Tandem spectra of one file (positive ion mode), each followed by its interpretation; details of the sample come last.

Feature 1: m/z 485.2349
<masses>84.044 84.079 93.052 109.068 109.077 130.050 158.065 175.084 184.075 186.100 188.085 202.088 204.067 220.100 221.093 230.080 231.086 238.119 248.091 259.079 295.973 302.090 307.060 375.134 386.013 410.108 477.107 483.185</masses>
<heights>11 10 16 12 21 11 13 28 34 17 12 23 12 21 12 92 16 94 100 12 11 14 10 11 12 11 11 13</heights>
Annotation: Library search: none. Formula: undetermined. Low-mass fragments fit 109.077 C6H9N2+, 84.079 C5H10N+. Observed at 5.2 min.

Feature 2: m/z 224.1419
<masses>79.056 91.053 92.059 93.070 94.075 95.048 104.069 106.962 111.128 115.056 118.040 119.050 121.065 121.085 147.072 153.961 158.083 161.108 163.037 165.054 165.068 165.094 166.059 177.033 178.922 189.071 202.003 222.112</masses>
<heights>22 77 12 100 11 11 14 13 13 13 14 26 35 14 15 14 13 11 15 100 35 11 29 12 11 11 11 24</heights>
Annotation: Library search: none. Ranked ion formulas (unconfirmed): C11H18N3O2+ 0.21. Losses from the precursor: C3H9N to 165.068. Low-mass fragments fit 79.056 C6H7+. Observed at 5.3 min.

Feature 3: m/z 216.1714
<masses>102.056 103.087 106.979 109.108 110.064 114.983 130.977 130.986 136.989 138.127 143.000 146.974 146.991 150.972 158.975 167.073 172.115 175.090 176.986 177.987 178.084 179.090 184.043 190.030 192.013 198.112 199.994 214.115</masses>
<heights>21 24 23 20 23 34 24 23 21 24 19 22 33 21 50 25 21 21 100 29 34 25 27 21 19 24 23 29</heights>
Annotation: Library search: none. Formula: undetermined. Low-mass fragments fit 103.087 C4H11N2O+, 102.056 C4H8NO2+. Observed at 5.3 min.
